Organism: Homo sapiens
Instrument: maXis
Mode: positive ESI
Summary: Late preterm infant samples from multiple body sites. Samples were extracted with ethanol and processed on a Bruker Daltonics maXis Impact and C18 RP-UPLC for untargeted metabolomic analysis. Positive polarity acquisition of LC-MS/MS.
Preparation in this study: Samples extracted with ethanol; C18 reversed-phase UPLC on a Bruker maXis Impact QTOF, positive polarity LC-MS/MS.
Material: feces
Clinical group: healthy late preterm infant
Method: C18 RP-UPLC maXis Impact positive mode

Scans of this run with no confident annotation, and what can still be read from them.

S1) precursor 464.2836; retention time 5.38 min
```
107.0864/611 C8H11+
121.1020/524 C9H13+
125.0968/558 C8H13O+
126.0218/821 C2H8NO3S+
133.1010/545 C10H13+
135.1172/928 C10H15+
145.1011/522 C11H13+
149.1324/494 C11H17+
161.1330/688 C12H17+
201.1647/869 C15H21+
243.0851/931 C15H15OS+
347.1116/999
461.2511/592
464.2854/647 C26H42NO4S+ (precursor)
```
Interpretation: Tentative composition C26H42NO4S+.

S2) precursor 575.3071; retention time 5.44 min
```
125.0964/307 C8H13O+
157.0872/176 C8H13O3+
171.1027/190 C9H15O3+
189.1122/348 C9H17O4+
213.1123/650 C11H17O4+
227.1275/999 C12H19O4+
245.1384/258 C12H21O5+
261.1110/366 C15H17O4+
337.1040/590
369.1920/263 C19H29O7+
383.2072/295 C20H31O7+
387.2000/408 C19H31O8+
401.2183/287 C20H33O8+
415.2332/201 C21H35O8+
```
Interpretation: Tentative composition C28H47O12+.

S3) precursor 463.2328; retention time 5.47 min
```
126.0221/211
133.1002/142 C10H13+
141.0193/552 C6H5O4+
147.1159/156
159.1161/149 C12H15+
165.0915/156 C10H13O2+
191.1067/999 C12H15O2+
192.1102/147
205.1234/394 C13H17O2+
217.1219/420 C14H17O2+
245.1519/264
287.2002/354 C19H27O2+
461.2497/221
461.2914/137
```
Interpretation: Tentative composition C25H35O8+.

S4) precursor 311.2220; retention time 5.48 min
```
81.0723/92 C6H9+
91.0552/90 C7H7+
93.0715/166 C7H9+
105.0351/498 C7H5O+
107.0868/102 C8H11+
117.0697/98 C9H9+
119.0497/194 C8H7O+
119.0869/171 C9H11+
131.0855/143 C10H11+
137.0966/91 C9H13O+
142.0786/109
149.0606/999 C9H9O2+
149.0954/101 C10H13O+
163.1143/102 C11H15O+
```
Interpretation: The ion is C18H31O4+. This scan alone may not settle the call.

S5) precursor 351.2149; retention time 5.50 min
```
79.0574/78
95.0872/94 C7H11+
105.0722/162 C8H9+
107.0876/116 C8H11+
119.0854/147 C9H11+
121.1016/117 C9H13+
133.1012/78 C10H13+
147.1179/121 C11H15+
149.1326/76 C11H17+
277.2153/84 C18H29O2+ loss of C2H2O3
291.1926/81
349.1954/177
349.2360/87
351.2162/999 C20H31O5+ (precursor)
```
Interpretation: Likely formula C20H30O5 ([M+H]+, ion C20H31O5+). This scan alone may not settle the call.

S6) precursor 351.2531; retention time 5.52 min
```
81.0721/896 C6H9+
91.0562/675 C7H7+
93.0702/473 C7H9+
95.0876/417 C7H11+
105.0713/804 C8H9+
107.0872/724 C8H11+
119.0845/751 C9H11+
131.0848/407 C10H11+
133.1028/608 C10H13+
147.1184/887 C11H15+
157.1020/642 C12H13+
161.1353/496 C12H17+
291.1935/642
349.1978/999
```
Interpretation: Tentative composition C21H35O4+.

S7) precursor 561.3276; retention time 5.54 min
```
125.0966/700 C8H13O+
157.0865/321 C8H13O3+
171.1022/321 C9H15O3+
175.0973/280 C8H15O4+
189.1127/625 C9H17O4+
213.1122/492 C11H17O4+
227.1283/999 C12H19O4+
245.1386/284 C12H21O5+
355.2113/355 C19H31O6+
373.2238/459 C19H33O7+
401.2156/235 C20H33O8+
525.3050/233 C28H45O9+ loss of 2 H2O
543.3188/250 C28H47O10+ loss of H2O
559.3227/304
```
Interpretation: Tentative composition C28H49O11+.

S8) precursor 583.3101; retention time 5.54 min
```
125.0974/52 C8H13O+
189.1134/69 C9H17O4+
211.0915/39
213.1121/42
227.1271/75
267.1597/98
337.1047/113
395.2033/181 C19H32NaO7+
409.2170/78
423.1987/66 C20H32NaO8+
558.0179/71
580.3270/53
581.3248/184
583.3084/999 C28H48NaO11+ (precursor)
```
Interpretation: Likely formula C28H48O11 ([M+Na]+, ion C28H48NaO11+). This scan alone may not settle the call.

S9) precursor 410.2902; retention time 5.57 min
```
91.0542/91 C7H7+
93.0707/129 C7H9+
95.0856/78 C7H11+
105.0717/86 C8H9+
107.0864/68 C8H11+
109.1020/348 C8H13+
119.0861/243 C9H11+
133.1019/281 C10H13+
144.1033/195 C7H14NO2+
147.1177/111 C11H15+
163.1499/114 C12H19+
189.1634/402 C14H21+
207.1737/93 C14H23O+
410.2912/999 C23H40NO5+ (precursor)
```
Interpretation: Likely formula C23H39NO5 ([M+H]+, ion C23H40NO5+).

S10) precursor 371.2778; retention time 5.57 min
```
107.0870/148 C8H11+
109.1017/151 C8H13+
119.0856/88 C9H11+
132.0114/110
135.1184/73 C10H15+
147.0440/97 C9H7O2+
147.1184/99 C11H15+
149.0593/77 C9H9O2+
155.1064/68 C9H15O2+
161.1362/76
229.1425/118 C12H21O4+
369.1893/75
369.2627/115
371.2770/999
```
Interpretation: Tentative composition C21H39O5+. This scan alone may not settle the call.

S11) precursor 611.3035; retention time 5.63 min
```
125.0973/21 C8H13O+
189.1114/19 C9H17O4+
197.0790/26 C8H14NaO4+
211.0939/55 C9H16NaO4+
213.1103/13 C9H18NaO4+
227.1270/44
337.1032/9
401.2166/16
423.1991/189 C20H32NaO8+
424.2016/49
437.2155/96
438.2210/24
609.3165/22
611.3043/999 C29H48NaO12+ (precursor)
```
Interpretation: Tentative composition C29H48NaO12+.

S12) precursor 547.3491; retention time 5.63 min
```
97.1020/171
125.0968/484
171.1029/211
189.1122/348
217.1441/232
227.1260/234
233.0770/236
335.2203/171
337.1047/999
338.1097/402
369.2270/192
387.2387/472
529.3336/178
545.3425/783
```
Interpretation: Tentative composition C28H51O10+. This scan alone may not settle the call.

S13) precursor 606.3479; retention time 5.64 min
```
125.0977/260 C8H13O+
171.1021/215 C9H15O3+
189.1129/296 C9H17O4+
213.1136/391 C11H17O4+
227.1286/999 C12H19O4+
365.1349/270
383.2072/539 C20H31O7+
397.2238/317 C21H33O7+
401.2165/680 C20H33O8+
415.2310/299 C21H35O8+
423.1994/314
437.2124/205
553.3036/160 C29H45O10+ loss of 2 H2O + NH3
571.3132/312 C29H47O11+ loss of H2O + NH3
```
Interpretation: The ion is C29H52NO12+. Class: Glycerolipids. This scan alone may not settle the call.

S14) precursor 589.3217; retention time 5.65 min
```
125.0967/354 C8H13O+
157.0861/200 C8H13O3+
171.1020/274 C9H15O3+
175.0972/161 C8H15O4+
189.1122/443 C9H17O4+
213.1123/440 C11H17O4+
227.1280/999 C12H19O4+
245.1387/189 C12H21O5+
383.2064/412 C20H31O7+
397.2216/238 C21H33O7+
401.2169/492 C20H33O8+
415.2335/246 C21H35O8+
553.2996/165 C29H45O10+ loss of 2 H2O
571.3115/189 C29H47O11+ loss of H2O
```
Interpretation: Tentative composition C29H49O12+.

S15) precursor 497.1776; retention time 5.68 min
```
107.0859/21 C8H11+
111.0809/16 C7H11O+
133.0988/17
135.0800/15
157.0831/26 C6H14NaO3+
233.0788/343 C11H14NaO4+
234.0811/44
261.1087/19 C13H18NaO4+
277.0691/21 C12H14NaO6+
305.0965/15
381.0942/304 C19H18NaO7+
382.0964/82
495.2898/23
497.1778/999 C25H30NaO9+ (precursor)
```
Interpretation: Likely formula C25H30O9 ([M+Na]+, ion C25H30NaO9+). Class: Benzene and substituted derivatives.

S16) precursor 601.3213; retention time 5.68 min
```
123.0810/264 C8H11O+
125.0966/258 C8H13O+
141.0926/126 C8H13O2+
153.0915/174 C9H13O2+
171.1015/213 C9H15O3+
187.0973/118 C9H15O4+
189.1132/321 C9H17O4+
227.1272/999 C12H19O4+
228.1320/135
365.1343/244
397.2210/341 C21H33O7+
413.2167/641 C21H33O8+
414.2224/162
583.3148/271 C30H47O11+ loss of H2O
```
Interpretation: Likely formula C30H48O12 ([M+H]+, ion C30H49O12+).

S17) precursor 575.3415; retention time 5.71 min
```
97.1018/208 C7H13+
125.0963/652 C8H13O+
171.1021/485 C9H15O3+
189.1123/801 C9H17O4+
227.1280/999 C12H19O4+
245.1381/415 C12H21O5+
261.1094/184
337.1047/340
369.2262/578 C20H33O6+
387.2372/780 C20H35O7+
388.2393/163
415.2339/441 C21H35O8+
539.3188/226 C29H47O9+ loss of 2 H2O
557.3306/266 C29H49O10+ loss of H2O
```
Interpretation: Tentative composition C29H51O11+.

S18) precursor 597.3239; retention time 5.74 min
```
125.0977/41 C8H13O+
165.0915/24
183.1022/31
189.1121/27 C9H17O4+
211.0931/67 C9H16NaO4+
227.1282/64
387.2328/41
409.2188/225 C20H34NaO7+
410.2228/56
437.2142/93 C21H34NaO8+
438.2216/32
594.3414/32
595.3453/194
597.3242/999 C29H50NaO11+ (precursor)
```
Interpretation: Tentative composition C29H50NaO11+.

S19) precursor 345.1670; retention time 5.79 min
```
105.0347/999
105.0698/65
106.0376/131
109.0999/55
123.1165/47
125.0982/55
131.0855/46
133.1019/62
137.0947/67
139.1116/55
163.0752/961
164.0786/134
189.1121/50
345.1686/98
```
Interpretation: Candidate ion formulas, none certain: C15H25N2O7+ (96% of fragment height).

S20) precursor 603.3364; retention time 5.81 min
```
97.1017/107 C7H13+
125.0965/352 C8H13O+
153.0913/136 C9H13O2+
171.1015/273 C9H15O3+
189.1121/442 C9H17O4+
227.1276/999 C12H19O4+
228.1310/141
245.1391/110 C12H21O5+
397.2216/588 C21H33O7+
398.2249/149
415.2327/622 C21H35O8+
416.2354/153
567.3148/131 C30H47O10+ loss of 2 H2O
585.3259/148 C30H49O11+ loss of H2O
```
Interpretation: Tentative composition C30H51O12+. This ion alone may not settle the call.

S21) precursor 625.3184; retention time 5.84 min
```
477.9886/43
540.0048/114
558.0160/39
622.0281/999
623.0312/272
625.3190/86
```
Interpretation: Tentative composition C30H50NaO12+. This scan alone may not settle the call. Much of the strong signal is not assigned to this ion.

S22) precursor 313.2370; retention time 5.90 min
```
81.0710/58 C6H9+
95.0868/50 C7H11+
105.0343/286 C7H5O+
107.0860/84 C8H11+
121.1009/49 C9H13+
123.1163/52 C9H15+
127.1111/58 C8H15O+
133.1016/82 C10H13+
147.1161/78 C11H15+
149.0597/999 C9H9O2+
165.1272/61 C11H17O+
179.1437/120 C12H19O+
277.2148/103 C18H29O2+ loss of 2 H2O
295.2258/112 C18H31O3+ loss of H2O
```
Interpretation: The ion is C18H33O4+. This scan alone may not settle the call.

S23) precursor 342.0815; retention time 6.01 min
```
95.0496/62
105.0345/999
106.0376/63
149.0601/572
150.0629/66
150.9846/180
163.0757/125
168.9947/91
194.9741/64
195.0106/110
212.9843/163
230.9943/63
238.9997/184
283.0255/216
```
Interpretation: Reads as calcium adduct ion (CaC17H19N2OCl+).

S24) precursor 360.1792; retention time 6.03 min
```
105.0342/253 C7H5O+
149.0599/999 C9H9O2+
150.0631/109
201.1487/42 C11H21O3+
217.1421/33
```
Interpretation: The ion is C20H26NO5+. This scan alone may not settle the call.

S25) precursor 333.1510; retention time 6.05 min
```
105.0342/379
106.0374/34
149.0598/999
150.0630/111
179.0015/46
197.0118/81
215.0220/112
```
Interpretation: Tentatively Diethylene glycol dibenzoate, O=C(OCCOCCOC(=O)c1ccccc1)c1ccccc1 (C18H18O5, [M+NH4]+). What was isolated is the M+1 isotope of that ion.

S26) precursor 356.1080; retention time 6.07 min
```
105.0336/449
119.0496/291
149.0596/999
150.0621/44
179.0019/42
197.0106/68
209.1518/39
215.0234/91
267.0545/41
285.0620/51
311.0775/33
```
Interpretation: Candidate ion formulas, none certain: C12H19N3NaO8+ (89% of fragment height).

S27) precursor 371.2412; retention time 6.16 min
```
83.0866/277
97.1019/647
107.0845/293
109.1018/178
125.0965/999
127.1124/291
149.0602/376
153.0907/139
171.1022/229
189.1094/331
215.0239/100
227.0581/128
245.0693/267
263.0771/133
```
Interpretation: By mass alone: 97.1019 C7H13+, 83.0866 C6H11+.

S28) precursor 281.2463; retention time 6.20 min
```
67.0554/227 C5H7+
81.0713/652 C6H9+
83.0873/225 C6H11+
91.0557/175 C7H7+
93.0708/384 C7H9+
95.0863/999 C7H11+
105.0714/173 C8H9+
107.0850/187 C8H11+
109.1022/485 C8H13+
119.0867/270 C9H11+
121.1008/239 C9H13+
123.1182/239 C9H15+
133.1012/214 C10H13+
147.1165/222 C11H15+
```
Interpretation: The ion is C18H33O2+. This scan alone may not settle the call.

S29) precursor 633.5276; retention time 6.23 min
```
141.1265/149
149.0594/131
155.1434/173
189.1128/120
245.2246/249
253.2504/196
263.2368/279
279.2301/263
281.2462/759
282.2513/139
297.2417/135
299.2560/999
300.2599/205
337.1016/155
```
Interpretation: The ion is C36H73O8+.
